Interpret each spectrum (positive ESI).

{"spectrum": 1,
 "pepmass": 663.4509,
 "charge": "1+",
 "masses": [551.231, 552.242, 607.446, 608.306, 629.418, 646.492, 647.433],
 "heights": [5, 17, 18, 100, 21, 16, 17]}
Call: The ion is C42H64O4P+. This scan alone may not settle the call. Some main peaks are unassigned, so the spectrum may be mixed. tR 1494 s.

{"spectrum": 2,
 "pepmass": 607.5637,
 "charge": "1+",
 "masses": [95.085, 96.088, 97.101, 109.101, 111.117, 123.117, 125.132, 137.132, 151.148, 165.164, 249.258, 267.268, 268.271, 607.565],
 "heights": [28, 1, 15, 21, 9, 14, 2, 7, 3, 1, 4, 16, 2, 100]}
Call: The ion is C39H75O4+. Confidence 1.00. tR 1496 s.
Peak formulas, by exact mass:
  95.085 = C7H11+
  97.101 = C7H13+
  109.101 = C8H13+
  111.117 = C8H15+
  123.117 = C9H15+
  125.132 = C9H17+
  137.132 = C10H17+
  151.148 = C11H19+
  165.164 = C12H21+
  249.258 = C18H33+
  267.268 = C18H35O+
  607.565 = C39H75O4+ (precursor)

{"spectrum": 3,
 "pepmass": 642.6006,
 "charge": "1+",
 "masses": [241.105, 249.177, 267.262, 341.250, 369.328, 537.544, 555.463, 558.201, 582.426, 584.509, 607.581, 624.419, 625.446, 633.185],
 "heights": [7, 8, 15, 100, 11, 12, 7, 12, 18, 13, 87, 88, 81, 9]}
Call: Tentative composition C39H80NO5+. This scan alone may not settle the call. tR 1498 s.

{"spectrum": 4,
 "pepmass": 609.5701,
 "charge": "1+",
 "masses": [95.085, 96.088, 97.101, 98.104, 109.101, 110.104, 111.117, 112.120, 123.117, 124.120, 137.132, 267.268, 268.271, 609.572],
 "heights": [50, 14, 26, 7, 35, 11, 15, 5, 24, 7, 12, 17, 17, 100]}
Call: Tentative composition C39H75O4+. The selected precursor is its M+2 isotope peak. Confidence 0.65. tR 1501 s.

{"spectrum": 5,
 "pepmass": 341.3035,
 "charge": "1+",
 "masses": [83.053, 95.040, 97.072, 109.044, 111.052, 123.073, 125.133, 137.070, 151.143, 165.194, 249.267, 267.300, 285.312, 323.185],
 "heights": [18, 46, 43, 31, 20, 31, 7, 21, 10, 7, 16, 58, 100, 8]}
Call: Tentative composition C21H41O3+. This scan alone may not settle the call. Some main peaks are unassigned, so the spectrum may be mixed. tR 1504 s.

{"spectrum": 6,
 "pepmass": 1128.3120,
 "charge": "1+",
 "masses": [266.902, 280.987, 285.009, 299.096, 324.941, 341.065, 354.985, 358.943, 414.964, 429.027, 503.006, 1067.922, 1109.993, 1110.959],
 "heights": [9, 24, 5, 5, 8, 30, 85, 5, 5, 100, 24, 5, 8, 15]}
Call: Reads as siloxane background ion. This scan alone may not settle the call. Confidence 0.93. tR 1526 s.

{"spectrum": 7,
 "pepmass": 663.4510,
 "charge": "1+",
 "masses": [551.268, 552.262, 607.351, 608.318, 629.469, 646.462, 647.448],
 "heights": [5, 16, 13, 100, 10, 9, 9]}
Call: The ion is C42H64O4P+. This scan alone may not settle the call. Some main peaks are unassigned, so the spectrum may be mixed. tR 1539 s.

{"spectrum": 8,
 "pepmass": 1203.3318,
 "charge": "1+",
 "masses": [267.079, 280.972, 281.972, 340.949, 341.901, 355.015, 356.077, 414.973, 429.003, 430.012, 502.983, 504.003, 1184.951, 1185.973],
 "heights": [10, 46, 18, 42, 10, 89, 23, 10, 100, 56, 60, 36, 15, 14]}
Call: Reads as siloxane background ion. This scan alone may not settle the call. Confidence 0.93. tR 1545 s.

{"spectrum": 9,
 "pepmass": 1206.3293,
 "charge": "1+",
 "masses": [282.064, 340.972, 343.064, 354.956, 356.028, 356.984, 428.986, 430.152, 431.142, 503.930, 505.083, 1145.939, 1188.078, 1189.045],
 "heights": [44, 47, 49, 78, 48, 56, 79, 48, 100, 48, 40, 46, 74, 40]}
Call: Reads as siloxane background ion. This scan alone may not settle the call. Confidence 0.93. tR 1549 s.

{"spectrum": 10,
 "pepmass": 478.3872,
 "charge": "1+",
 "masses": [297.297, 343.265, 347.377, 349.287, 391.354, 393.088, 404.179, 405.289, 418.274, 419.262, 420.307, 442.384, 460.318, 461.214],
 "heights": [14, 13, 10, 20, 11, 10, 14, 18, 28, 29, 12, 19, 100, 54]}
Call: Tentative composition C29H52NO4+. Some main peaks are unassigned, so the spectrum may be mixed. tR 1568 s.

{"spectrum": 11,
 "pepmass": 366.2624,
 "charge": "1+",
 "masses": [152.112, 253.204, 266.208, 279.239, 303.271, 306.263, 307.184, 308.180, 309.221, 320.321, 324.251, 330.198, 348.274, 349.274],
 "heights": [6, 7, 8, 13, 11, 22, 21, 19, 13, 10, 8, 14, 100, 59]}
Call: Tentative composition C21H36NO4+. Some main peaks are unassigned, so the spectrum may be mixed. tR 1577 s.

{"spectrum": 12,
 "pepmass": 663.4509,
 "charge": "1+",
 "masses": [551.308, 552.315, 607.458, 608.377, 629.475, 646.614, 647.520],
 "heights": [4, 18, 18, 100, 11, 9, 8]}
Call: The ion is C42H64O4P+. This scan alone may not settle the call. Some main peaks are unassigned, so the spectrum may be mixed. tR 1581 s.

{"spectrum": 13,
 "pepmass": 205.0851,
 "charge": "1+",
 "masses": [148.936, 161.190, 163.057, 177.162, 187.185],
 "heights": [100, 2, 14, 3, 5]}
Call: Tentative composition C12H13O3+. This scan alone may not settle the call. Some main peaks are unassigned, so the spectrum may be mixed. tR 1584 s.

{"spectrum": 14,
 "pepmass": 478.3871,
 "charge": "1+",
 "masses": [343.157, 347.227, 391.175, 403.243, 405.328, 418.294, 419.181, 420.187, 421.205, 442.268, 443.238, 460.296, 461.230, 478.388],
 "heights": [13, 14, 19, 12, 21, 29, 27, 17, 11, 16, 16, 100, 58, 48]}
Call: Tentative composition C29H52NO4+. Some main peaks are unassigned, so the spectrum may be mixed. tR 1591 s.

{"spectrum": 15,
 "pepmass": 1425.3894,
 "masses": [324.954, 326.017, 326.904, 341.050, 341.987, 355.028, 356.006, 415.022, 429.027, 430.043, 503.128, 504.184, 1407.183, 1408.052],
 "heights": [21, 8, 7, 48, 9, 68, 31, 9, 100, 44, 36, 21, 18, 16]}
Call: Reads as siloxane background ion. This scan alone may not settle the call. Confidence 0.93. tR 1598 s.

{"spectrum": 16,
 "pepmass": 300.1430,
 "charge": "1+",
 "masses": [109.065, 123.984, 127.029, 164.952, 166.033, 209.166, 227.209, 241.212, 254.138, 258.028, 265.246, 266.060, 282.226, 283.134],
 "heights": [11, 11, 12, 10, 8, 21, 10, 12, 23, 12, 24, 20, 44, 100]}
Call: Losses from the precursor: CH2O2 to 254.138. Fragments with one fitting formula: 109.065 C7H9O+. tR 1619 s.

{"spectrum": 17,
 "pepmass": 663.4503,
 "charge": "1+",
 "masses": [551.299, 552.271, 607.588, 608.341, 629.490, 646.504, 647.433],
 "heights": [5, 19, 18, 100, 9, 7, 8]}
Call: The ion is C42H64O4P+. This scan alone may not settle the call. Some main peaks are unassigned, so the spectrum may be mixed. tR 1622 s.

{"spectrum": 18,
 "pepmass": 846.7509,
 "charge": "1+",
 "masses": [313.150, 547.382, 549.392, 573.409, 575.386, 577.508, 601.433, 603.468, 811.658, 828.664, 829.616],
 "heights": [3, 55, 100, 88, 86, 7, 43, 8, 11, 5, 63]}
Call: The ion is C53H100NO6+. This scan alone may not settle the call. Some main peaks are unassigned, so the spectrum may be mixed. tR 1632 s.

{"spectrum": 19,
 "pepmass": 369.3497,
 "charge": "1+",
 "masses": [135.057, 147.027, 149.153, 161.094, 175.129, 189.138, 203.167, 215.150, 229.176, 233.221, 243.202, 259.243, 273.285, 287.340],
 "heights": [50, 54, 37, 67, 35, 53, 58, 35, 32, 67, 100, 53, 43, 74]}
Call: The ion is C27H45+. This scan alone may not settle the call. Some main peaks are unassigned, so the spectrum may be mixed. tR 1633 s.

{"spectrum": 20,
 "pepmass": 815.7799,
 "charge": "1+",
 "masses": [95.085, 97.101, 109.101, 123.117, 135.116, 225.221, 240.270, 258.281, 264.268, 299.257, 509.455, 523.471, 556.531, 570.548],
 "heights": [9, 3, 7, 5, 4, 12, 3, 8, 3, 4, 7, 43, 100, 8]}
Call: Fragments with one fitting formula: 123.117 C9H15+, 109.101 C8H13+, 95.085 C7H11+. tR 1643 s.

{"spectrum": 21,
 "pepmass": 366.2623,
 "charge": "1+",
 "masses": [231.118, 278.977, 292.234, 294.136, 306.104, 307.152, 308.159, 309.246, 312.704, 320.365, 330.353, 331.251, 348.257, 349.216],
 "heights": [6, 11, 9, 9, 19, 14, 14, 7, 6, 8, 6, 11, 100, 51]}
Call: Tentative composition C21H36NO4+. tR 1647 s.

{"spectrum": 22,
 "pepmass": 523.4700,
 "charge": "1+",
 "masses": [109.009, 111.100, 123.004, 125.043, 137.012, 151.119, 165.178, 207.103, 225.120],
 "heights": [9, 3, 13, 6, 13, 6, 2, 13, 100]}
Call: The ion is C33H63O4+. This scan alone may not settle the call. tR 1654 s.

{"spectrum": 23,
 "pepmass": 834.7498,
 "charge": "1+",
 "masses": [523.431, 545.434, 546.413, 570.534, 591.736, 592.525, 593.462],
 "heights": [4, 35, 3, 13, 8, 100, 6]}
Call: Tentative composition C52H100NO6+. This scan alone may not settle the call. tR 1660 s.

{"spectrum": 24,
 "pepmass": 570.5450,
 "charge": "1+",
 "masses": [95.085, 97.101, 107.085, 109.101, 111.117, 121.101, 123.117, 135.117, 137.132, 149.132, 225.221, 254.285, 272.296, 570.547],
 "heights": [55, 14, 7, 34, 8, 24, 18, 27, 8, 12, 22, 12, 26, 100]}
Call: Formula candidates: C35H72NO4+, score 0.55. If C35H72NO4+: main product ions: 225.221 C15H29O+, 149.132 C11H17+, 137.132 C10H17+, 135.117 C10H15+, 123.117 C9H15+, 121.101 C9H13+, 111.117 C8H15+, 109.101 C8H13+, 107.085 C8H11+, 97.101 C7H13+, 95.085 C7H11+. tR 1663 s.

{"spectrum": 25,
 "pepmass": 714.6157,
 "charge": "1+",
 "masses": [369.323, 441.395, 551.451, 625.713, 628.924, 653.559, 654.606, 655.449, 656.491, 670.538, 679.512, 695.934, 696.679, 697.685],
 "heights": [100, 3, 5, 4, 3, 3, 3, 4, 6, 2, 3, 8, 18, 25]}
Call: Tentative composition C49H80NO2+. This scan alone may not settle the call. Some main peaks are unassigned, so the spectrum may be mixed. tR 1669 s.

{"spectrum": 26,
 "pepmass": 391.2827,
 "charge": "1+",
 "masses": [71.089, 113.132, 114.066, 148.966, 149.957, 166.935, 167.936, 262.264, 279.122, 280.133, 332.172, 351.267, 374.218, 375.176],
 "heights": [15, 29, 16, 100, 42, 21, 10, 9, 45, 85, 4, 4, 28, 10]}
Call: Tentative composition C24H39O4+. Some main peaks are unassigned, so the spectrum may be mixed. tR 1680 s.

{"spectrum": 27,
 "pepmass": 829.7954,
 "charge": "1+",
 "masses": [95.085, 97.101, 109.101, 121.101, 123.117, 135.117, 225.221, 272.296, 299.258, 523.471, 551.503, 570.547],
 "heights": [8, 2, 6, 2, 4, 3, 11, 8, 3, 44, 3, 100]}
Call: Fragments with one fitting formula: 109.101 C8H13+, 95.085 C7H11+. tR 1682 s.

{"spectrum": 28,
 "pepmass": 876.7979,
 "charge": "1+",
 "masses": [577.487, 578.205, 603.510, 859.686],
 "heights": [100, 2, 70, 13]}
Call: Tentative composition C55H106NO6+. This scan alone may not settle the call. tR 1683 s.

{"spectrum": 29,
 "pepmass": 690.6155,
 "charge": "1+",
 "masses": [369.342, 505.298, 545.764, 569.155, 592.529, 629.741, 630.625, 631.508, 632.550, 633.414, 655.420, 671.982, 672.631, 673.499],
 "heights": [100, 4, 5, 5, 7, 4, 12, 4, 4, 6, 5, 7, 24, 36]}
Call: Tentative composition C47H80NO2+. This scan alone may not settle the call. tR 1688 s.

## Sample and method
Species: Homo sapiens
Acquired on: LTQ Velos ETD
Sample metadata: method: lipidomics LC-MS/MS positive mode; material: cerebrospinal fluid; clinical group: undiagnosed disease patient or family member
Dataset: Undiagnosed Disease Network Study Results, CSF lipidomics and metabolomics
